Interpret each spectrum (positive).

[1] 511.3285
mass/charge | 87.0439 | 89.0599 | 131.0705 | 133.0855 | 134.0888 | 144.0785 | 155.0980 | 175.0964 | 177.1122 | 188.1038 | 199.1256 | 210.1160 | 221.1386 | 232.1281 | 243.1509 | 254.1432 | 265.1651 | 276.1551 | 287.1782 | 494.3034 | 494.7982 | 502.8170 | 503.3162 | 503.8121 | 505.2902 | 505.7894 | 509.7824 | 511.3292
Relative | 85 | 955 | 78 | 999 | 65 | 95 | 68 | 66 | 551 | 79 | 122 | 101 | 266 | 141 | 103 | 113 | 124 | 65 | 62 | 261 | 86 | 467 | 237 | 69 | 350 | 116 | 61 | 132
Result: Ion formula probably C28H47O8+. A better scan would help confirm this. Eluted at 3.4 min.
Peak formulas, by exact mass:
  87.0439 C4H7O2+
  131.0705 C6H11O3+
  175.0964 C8H15O4+
  265.1651 C12H25O6+
  511.3292 C28H47O8+ precursor

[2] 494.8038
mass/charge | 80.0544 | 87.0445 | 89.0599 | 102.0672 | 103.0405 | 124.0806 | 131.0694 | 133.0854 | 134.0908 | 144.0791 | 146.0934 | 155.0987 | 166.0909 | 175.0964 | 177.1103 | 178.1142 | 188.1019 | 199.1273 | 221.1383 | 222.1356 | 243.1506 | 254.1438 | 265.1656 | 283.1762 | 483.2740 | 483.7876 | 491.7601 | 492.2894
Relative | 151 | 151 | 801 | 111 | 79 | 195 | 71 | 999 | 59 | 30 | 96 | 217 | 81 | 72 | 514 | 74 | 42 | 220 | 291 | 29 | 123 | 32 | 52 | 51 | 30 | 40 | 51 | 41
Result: Fragments with one fitting formula: 89.0599 C4H9O2+, 87.0445 C4H7O2+. Eluted at 3.4 min.

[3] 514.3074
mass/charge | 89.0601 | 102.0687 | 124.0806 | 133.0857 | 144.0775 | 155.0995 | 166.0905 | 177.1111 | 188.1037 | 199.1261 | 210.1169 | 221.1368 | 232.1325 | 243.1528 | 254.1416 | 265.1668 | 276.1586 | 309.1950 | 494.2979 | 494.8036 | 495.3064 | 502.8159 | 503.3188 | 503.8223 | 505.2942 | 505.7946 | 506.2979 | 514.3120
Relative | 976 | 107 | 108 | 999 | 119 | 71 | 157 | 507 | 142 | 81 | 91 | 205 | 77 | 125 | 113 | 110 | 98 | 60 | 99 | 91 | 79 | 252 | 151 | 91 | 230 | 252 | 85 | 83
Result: Fragments with one fitting formula: 89.0601 C4H9O2+. Eluted at 3.4 min.

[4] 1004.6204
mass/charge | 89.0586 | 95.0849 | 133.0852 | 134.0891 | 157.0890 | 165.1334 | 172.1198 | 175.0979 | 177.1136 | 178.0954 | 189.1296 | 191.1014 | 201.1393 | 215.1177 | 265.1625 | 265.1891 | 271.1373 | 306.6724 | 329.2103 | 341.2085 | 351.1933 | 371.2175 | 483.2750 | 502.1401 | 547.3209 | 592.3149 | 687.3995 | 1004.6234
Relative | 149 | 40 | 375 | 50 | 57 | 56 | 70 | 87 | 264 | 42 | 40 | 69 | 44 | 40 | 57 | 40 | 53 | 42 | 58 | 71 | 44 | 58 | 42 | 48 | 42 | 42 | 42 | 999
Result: Ion formula probably C44H94NO23+. A better scan would help confirm this. Eluted at 3.4 min.
Peak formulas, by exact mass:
  89.0586 C4H9O2+
  95.0849 C7H11+
  157.0890 C11H11N+•
  271.1373 C10H23O8+
  329.2103 C21H29O3+
  483.2750 C29H39O6+
  502.1401 C17H28NO16+
  1004.6234 C44H94NO23+ precursor

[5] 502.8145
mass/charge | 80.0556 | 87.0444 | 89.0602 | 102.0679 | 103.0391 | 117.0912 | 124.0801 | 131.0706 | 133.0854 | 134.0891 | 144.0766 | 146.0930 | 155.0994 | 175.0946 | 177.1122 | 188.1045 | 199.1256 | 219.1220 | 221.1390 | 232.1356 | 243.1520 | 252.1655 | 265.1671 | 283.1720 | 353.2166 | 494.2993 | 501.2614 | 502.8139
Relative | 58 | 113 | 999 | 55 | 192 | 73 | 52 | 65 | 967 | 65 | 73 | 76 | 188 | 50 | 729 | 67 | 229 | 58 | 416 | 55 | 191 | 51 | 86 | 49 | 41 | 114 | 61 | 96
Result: Fragments with one fitting formula: 144.0766 C5H10N3O2+, 131.0706 C6H11O3+, 117.0912 C6H13O2+, 103.0391 C4H7O3+, 89.0602 C4H9O2+, 87.0444 C4H7O2+. Eluted at 3.4 min.

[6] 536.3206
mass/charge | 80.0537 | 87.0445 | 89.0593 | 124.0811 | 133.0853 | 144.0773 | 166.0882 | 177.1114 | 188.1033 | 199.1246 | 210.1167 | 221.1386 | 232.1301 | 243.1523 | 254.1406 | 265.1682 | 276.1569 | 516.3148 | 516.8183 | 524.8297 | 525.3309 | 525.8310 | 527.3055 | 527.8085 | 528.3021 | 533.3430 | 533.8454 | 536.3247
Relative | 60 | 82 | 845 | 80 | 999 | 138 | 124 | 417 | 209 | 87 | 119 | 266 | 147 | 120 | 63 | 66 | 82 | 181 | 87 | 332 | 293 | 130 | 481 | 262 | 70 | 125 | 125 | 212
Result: Precursor loses HF to 516.3148. Fragments with one fitting formula: 89.0593 C4H9O2+, 87.0445 C4H7O2+. Eluted at 3.5 min.

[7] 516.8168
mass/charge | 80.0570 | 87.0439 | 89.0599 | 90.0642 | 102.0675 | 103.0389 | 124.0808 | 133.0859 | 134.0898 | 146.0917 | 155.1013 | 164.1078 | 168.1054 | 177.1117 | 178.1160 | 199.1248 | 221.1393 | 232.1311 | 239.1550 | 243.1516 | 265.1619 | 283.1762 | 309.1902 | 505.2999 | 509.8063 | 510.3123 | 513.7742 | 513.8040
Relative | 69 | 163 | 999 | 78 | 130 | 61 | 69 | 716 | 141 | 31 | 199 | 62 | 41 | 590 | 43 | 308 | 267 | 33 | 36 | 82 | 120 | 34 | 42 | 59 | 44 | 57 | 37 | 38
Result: Fragments with one fitting formula: 103.0389 C4H7O3+, 89.0599 C4H9O2+, 87.0439 C4H7O2+. Eluted at 3.5 min.

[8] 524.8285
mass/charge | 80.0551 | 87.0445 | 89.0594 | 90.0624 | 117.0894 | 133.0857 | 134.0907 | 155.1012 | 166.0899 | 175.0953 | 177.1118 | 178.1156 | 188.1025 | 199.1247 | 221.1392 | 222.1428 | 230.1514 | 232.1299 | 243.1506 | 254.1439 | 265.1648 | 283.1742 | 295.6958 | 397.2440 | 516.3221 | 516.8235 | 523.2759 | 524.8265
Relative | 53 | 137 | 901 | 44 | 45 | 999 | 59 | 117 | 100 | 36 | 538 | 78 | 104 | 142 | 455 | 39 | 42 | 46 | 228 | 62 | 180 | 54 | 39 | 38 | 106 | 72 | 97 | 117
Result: Fragments with one fitting formula: 89.0594 C4H9O2+, 87.0445 C4H7O2+. Eluted at 3.5 min.

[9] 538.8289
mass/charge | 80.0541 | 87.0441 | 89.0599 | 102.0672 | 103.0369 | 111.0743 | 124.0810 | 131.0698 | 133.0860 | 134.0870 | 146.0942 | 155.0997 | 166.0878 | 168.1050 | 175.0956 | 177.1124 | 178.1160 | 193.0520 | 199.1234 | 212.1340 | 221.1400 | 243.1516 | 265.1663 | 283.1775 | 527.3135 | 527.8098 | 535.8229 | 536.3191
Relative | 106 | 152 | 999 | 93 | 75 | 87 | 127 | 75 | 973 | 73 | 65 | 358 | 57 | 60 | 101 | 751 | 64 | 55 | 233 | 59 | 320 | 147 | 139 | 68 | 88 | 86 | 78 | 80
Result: Fragments with one fitting formula: 131.0698 C6H11O3+, 89.0599 C4H9O2+, 87.0441 C4H7O2+. Eluted at 3.5 min.

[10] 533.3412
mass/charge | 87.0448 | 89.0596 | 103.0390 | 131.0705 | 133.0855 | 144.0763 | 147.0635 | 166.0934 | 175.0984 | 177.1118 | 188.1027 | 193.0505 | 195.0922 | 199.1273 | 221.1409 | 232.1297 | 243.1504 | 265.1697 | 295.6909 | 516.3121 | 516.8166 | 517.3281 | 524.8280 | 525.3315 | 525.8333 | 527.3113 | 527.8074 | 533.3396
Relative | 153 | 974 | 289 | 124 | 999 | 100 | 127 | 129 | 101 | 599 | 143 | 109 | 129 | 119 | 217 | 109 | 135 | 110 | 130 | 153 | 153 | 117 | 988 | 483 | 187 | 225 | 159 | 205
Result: Fragments with one fitting formula: 144.0763 C5H10N3O2+, 131.0705 C6H11O3+, 103.0390 C4H7O3+, 89.0596 C4H9O2+. Eluted at 3.5 min.

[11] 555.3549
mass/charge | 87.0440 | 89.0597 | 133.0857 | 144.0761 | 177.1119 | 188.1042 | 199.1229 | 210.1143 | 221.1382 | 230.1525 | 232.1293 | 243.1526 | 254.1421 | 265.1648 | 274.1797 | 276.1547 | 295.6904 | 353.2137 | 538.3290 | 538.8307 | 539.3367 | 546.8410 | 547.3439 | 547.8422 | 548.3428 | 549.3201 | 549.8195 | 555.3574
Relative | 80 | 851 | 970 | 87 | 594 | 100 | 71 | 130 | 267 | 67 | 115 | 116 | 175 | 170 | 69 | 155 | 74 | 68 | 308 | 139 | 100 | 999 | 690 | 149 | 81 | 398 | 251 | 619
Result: Precursor loses NH3 to 538.3290. Fragments with one fitting formula: 144.0761 C5H10N3O2+, 89.0597 C4H9O2+, 87.0440 C4H7O2+. Eluted at 3.5 min.

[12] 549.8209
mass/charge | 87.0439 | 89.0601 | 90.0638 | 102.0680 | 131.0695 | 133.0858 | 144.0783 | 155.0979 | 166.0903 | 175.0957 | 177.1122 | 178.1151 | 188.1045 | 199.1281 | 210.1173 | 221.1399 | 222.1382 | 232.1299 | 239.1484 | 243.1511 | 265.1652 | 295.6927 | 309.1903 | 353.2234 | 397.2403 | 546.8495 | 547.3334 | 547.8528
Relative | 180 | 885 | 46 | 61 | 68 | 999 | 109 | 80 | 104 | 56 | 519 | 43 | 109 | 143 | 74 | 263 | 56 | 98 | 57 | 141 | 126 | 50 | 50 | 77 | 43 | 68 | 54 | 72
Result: Fragments with one fitting formula: 89.0601 C4H9O2+, 87.0439 C4H7O2+. Eluted at 3.5 min.

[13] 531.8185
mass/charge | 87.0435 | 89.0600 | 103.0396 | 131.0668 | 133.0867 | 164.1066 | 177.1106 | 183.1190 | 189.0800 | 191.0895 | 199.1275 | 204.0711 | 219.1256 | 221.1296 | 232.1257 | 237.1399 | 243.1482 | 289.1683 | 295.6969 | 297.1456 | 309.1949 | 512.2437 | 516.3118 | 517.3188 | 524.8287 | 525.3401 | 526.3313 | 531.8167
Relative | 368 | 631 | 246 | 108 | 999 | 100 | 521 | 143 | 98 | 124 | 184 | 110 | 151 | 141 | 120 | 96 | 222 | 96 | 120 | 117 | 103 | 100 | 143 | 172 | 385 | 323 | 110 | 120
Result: Fragments with one fitting formula: 164.1066 C10H14NO+, 89.0600 C4H9O2+, 87.0435 C4H7O2+. Eluted at 3.5 min.

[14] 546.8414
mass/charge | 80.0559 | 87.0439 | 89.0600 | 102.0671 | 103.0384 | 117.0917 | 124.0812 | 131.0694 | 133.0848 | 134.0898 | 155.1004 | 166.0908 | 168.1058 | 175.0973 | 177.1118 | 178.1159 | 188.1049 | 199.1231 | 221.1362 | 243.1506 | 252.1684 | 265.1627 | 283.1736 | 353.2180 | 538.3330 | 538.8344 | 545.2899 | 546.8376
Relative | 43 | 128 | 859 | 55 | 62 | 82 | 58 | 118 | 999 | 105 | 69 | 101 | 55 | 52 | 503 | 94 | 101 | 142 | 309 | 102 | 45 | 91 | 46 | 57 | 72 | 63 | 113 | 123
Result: Fragments with one fitting formula: 103.0384 C4H7O3+, 89.0600 C4H9O2+, 87.0439 C4H7O2+. Eluted at 3.5 min.

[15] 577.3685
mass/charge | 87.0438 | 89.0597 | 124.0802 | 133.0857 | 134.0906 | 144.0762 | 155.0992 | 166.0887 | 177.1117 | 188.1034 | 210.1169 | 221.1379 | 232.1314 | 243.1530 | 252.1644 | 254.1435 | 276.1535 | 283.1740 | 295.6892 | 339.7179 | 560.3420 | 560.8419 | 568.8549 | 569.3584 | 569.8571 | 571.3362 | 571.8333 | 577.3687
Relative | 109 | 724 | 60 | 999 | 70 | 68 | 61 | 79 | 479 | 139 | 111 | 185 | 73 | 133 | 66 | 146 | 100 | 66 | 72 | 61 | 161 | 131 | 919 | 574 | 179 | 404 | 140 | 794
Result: Precursor loses NH3 to 560.3420. Fragments with one fitting formula: 144.0762 C5H10N3O2+, 89.0597 C4H9O2+, 87.0438 C4H7O2+. Eluted at 3.5 min.

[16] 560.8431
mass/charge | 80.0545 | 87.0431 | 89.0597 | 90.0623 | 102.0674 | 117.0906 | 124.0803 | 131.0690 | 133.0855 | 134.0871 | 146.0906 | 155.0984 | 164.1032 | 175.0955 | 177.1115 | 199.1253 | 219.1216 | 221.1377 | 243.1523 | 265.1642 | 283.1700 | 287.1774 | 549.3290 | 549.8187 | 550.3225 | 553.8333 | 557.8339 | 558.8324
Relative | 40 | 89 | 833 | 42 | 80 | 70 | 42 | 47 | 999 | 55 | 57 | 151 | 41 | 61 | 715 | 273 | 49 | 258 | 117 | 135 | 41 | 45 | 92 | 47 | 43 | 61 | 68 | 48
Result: Fragments with one fitting formula: 117.0906 C6H13O2+, 89.0597 C4H9O2+. Eluted at 3.5 min.

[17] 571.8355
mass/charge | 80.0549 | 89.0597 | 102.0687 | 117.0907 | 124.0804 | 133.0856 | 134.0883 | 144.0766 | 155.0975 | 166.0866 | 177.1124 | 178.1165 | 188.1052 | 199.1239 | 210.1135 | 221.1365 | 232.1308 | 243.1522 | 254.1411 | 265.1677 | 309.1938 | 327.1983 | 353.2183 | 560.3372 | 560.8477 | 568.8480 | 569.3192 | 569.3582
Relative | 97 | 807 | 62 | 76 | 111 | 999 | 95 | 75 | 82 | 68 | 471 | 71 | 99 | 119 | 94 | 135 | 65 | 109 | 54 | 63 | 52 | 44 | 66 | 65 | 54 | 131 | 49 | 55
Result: Fragments with one fitting formula: 166.0866 C9H12NO2+, 144.0766 C5H10N3O2+, 117.0907 C6H13O2+, 89.0597 C4H9O2+. Eluted at 3.5 min.

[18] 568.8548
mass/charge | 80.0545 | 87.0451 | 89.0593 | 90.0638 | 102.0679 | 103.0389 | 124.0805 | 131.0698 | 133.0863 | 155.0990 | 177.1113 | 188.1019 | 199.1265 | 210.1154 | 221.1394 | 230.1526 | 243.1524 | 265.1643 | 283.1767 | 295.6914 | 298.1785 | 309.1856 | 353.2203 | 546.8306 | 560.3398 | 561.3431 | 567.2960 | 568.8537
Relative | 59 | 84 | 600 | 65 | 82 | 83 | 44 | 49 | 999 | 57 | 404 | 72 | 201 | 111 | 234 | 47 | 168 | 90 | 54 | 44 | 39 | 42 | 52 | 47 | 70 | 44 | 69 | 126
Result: Fragments with one fitting formula: 103.0389 C4H7O3+, 89.0593 C4H9O2+. Eluted at 3.5 min.

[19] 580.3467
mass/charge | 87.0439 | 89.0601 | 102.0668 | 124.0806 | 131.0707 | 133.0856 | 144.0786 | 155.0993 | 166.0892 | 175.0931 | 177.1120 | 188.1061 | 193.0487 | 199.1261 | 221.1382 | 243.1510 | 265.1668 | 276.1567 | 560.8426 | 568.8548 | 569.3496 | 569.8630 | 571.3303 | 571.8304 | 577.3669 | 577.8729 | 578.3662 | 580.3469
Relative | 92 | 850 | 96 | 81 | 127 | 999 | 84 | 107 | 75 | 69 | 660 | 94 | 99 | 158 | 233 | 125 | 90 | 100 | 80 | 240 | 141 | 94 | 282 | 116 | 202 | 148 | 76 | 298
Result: Fragments with one fitting formula: 131.0707 C6H11O3+, 89.0601 C4H9O2+, 87.0439 C4H7O2+. Candidate ion formulas, none certain: C31H50NO9+, score 0.32. Eluted at 3.5 min.

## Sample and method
Source: Homo sapiens
MS platform: maXis impact HD
Material: stool (fecal swab)
Method: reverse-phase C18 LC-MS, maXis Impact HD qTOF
Extract: 90% ethanol-water
Title: American Gut Phase 1 - Metabolomics
